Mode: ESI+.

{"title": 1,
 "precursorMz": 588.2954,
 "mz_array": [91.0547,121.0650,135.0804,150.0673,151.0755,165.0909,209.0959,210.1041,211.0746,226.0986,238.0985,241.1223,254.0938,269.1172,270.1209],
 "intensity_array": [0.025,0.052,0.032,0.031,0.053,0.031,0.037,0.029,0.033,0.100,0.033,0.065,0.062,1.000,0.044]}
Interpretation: Small ions: 151.0755 C9H11O2+, 121.0650 C8H9O+. Energy setting: 27.5.

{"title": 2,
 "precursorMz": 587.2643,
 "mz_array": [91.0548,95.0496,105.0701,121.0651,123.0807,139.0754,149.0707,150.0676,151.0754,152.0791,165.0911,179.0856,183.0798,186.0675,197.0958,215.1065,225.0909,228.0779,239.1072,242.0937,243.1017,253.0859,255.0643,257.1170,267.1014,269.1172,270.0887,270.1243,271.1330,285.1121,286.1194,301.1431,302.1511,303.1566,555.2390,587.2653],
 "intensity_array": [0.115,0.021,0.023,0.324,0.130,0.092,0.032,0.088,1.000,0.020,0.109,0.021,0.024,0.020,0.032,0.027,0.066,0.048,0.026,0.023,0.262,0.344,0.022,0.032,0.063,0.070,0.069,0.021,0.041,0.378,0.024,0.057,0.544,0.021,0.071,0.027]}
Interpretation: Formula candidates: C35H39O8+, score 0.81. If right, neutral C35H38O8, [M+H]+. Assuming C35H39O8+: peaks explained: 285.1121 C17H17O4+, 253.0859 C16H13O3+, 243.1017 C15H15O3+, 151.0754 C9H11O2+, 123.0807 C8H11O+, 121.0651 C8H9O+. Energy setting: 27.5.

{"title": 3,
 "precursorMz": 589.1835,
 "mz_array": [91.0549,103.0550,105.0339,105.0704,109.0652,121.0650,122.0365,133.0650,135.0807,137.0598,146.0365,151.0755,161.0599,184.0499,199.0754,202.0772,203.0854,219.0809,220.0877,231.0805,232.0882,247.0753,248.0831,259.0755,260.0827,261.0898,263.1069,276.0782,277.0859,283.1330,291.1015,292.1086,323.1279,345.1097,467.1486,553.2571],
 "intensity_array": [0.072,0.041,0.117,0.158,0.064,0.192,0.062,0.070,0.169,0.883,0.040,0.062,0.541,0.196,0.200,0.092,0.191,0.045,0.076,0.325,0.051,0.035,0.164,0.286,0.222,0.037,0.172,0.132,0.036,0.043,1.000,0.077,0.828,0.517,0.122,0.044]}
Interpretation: Small ions: 135.0807 C9H11O+, 121.0650 C8H9O+, 109.0652 C7H9O+, 105.0704 C8H9+, 91.0549 C7H7+. Formula candidates: C34H30NaO8+, score 0.17. Energy setting: 27.5.

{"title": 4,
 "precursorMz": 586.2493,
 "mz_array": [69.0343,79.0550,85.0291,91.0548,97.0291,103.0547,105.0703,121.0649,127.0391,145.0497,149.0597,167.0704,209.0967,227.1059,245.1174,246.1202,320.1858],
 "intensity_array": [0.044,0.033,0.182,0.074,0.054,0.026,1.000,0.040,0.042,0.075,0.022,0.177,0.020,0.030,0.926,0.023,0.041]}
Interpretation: Fragment formulas: 245.1174 C15H17O3+, 167.0704 C9H11O3+, 145.0497 C6H9O4+, 105.0703 C8H9+, 91.0548 C7H7+, 85.0291 C4H5O2+. Ion C27H40NO13+, likely [M+NH4]+ of C27H36O13; structure open. Energy setting: 27.5.

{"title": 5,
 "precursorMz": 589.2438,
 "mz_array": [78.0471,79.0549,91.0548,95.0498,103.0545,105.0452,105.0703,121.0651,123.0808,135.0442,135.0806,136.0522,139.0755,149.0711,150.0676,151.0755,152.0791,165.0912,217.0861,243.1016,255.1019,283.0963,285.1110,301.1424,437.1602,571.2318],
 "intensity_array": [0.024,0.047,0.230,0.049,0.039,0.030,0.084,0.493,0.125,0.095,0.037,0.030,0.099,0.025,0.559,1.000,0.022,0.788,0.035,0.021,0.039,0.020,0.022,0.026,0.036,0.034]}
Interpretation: Fragments: 165.0912 C10H13O2+, 151.0755 C9H11O2+, 121.0651 C8H9O+. Ion formula probably C35H33N4O5+. Energy setting: 27.5.

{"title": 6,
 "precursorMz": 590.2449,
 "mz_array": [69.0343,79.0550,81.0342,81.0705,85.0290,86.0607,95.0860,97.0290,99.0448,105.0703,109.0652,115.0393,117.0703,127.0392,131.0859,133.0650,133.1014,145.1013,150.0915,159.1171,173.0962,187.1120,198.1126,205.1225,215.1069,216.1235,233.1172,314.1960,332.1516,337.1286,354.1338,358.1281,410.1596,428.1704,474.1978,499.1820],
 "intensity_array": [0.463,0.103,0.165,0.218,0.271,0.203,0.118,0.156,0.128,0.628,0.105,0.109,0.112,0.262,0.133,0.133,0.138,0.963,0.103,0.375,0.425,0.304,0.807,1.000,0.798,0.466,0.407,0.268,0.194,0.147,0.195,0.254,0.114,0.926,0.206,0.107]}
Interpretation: Mass differences fit C3H9NO2 to 499.1820. Ion formula probably C26H40NO14+. Energy setting: 27.5.

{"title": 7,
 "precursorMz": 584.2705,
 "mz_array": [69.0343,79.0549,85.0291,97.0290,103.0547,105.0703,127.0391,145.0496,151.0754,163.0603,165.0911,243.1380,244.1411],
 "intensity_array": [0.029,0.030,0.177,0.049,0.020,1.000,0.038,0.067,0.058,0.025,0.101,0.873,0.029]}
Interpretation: Peaks explained: 243.1380 C16H19O2+, 165.0911 C10H13O2+, 151.0754 C9H11O2+, 145.0496 C6H9O4+, 105.0703 C8H9+, 85.0291 C4H5O2+. Ion formula probably C28H42NO12+. Energy setting: 27.5.

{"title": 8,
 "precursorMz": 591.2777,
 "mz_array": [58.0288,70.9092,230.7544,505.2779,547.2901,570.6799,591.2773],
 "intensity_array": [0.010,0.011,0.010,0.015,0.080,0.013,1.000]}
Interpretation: Mass differences fit C3H2O3 to 505.2779. Ion formula probably C29H44NaO11+. Energy setting: 27.5.

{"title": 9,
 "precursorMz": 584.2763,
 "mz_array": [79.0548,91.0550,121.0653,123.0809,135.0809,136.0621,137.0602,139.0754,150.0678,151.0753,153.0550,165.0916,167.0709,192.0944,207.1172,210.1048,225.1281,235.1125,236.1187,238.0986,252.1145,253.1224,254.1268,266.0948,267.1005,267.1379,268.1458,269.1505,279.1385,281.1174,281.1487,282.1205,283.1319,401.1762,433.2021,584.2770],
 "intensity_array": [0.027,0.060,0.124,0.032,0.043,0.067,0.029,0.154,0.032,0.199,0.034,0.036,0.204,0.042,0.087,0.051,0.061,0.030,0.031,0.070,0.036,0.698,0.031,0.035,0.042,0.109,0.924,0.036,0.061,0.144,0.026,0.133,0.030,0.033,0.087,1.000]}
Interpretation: Small ions: 167.0709 C9H11O3+, 136.0621 C5H6N5+, 121.0653 C8H9O+. Energy setting: 27.5.

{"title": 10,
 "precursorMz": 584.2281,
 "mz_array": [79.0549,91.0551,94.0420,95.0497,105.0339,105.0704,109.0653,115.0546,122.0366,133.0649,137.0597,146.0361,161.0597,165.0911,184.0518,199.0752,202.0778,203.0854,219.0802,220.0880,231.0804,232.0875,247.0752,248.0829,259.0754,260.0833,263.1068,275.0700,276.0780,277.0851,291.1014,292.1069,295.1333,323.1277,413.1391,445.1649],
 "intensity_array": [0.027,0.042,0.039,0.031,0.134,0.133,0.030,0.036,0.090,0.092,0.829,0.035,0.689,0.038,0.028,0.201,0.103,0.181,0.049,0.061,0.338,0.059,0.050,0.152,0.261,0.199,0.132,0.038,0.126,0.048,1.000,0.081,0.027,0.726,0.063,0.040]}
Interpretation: Fragment formulas: 323.1277 C20H19O4+, 291.1014 C19H15O3+, 259.0754 C18H11O2+, 231.0804 C17H11O+, 161.0597 C10H9O2+, 137.0597 C8H9O2+. [M+NH4]+ of C34H30O8; best candidate, uncertain: Dehydrodiconiferyl alcohol dibenzoate, COc1cc(C2Oc3c(OC)cc(C=CCOC(=O)c4ccccc4)cc3C2COC(=O)c2ccccc2)ccc1O. Likely class: 2-arylbenzofuran flavonoids. Energy setting: 27.5.
Candidates for C34H30O8 [M+NH4]+, with the chance of each: Dehydrodiconiferyl alcohol dibenzoate, COc1cc(C2Oc3c(OC)cc(C=CCOC(=O)c4ccccc4)cc3C2COC(=O)c2ccccc2)ccc1O, p=0.64; something else, p=0.36

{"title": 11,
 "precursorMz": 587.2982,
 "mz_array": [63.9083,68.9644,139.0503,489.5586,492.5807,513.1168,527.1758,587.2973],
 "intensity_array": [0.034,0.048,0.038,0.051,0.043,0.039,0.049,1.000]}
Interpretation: Ion formula probably C32H39N6O5+. Energy setting: 27.5.

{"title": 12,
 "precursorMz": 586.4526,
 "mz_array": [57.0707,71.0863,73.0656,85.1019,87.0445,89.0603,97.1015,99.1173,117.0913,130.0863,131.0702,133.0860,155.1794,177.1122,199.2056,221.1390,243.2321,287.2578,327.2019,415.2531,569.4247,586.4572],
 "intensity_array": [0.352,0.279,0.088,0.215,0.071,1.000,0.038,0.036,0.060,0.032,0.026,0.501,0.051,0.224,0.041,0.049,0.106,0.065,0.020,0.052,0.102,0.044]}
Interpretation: Assigned ions: 177.1122 C8H17O4+, 133.0860 C6H13O3+, 89.0603 C4H9O2+, 85.1019 C6H13+, 71.0863 C5H11+, 57.0707 C4H9+. Tentatively CCCCCCCCCCCOCCOCCOCCOCCOCCOCCOCCOCCOCCO or a related isomer (C29H60O10, [M+NH4]+). Energy setting: 27.5.
Candidates for C29H60O10 [M+NH4]+, with the chance of each: CCCCCCCCCCCOCCOCCOCCOCCOCCOCCOCCOCCOCCO, p=0.62; something else, p=0.38

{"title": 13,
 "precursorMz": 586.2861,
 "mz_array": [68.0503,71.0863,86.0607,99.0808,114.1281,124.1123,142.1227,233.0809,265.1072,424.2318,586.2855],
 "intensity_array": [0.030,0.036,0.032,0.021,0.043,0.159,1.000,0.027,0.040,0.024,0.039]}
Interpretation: Small ions: 142.1227 C8H16NO+, 124.1123 C8H14N+. Formula candidates: C28H44NO12+, score 0.83. Energy setting: 27.5.

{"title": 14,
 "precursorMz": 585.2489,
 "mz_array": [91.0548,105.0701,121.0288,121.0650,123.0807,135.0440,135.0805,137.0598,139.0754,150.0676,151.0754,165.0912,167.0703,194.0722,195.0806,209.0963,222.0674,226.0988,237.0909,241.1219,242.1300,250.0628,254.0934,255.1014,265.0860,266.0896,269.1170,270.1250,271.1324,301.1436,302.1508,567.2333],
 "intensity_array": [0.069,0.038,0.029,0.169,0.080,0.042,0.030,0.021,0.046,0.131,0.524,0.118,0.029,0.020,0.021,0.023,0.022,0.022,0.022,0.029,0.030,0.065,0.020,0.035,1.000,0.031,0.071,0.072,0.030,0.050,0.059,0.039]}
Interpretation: Formula candidates: C35H37O8+, score 0.72. If right, neutral C35H36O8, [M+H]+. Assuming C35H37O8+: peaks explained: 265.0860 C17H13O3+, 151.0754 C9H11O2+. Energy setting: 27.5.

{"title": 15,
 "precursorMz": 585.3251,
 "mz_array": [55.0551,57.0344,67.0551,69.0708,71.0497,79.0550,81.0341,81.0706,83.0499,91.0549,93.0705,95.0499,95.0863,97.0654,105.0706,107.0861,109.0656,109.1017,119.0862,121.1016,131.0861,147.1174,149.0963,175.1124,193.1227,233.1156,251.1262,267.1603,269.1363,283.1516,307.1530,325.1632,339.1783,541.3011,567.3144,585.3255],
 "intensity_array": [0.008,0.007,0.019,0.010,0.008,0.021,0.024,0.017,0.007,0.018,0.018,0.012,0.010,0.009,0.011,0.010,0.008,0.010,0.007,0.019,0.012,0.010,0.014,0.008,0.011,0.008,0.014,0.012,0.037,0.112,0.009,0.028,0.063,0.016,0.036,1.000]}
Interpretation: Mass differences fit H2O to 567.3144. Small ions: 149.0963 C10H13O+, 131.0861 C10H11+, 121.1016 C9H13+, 107.0861 C8H11+, 81.0341 C5H5O+. Energy setting: 27.5.

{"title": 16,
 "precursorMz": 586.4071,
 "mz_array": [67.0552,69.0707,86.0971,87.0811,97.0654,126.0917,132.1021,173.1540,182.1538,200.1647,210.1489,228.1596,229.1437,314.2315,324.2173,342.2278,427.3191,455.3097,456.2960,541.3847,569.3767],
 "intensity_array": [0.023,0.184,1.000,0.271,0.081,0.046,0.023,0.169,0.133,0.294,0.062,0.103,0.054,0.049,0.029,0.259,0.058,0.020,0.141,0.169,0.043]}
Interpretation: Mass differences fit CH3NO to 541.3847. Small ions: 173.1540 C10H21O2+, 97.0654 C6H9O+. Energy setting: 27.5.

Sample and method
Organism listed for the study: Stemona japonica
MS platform: Q Exactive
Project: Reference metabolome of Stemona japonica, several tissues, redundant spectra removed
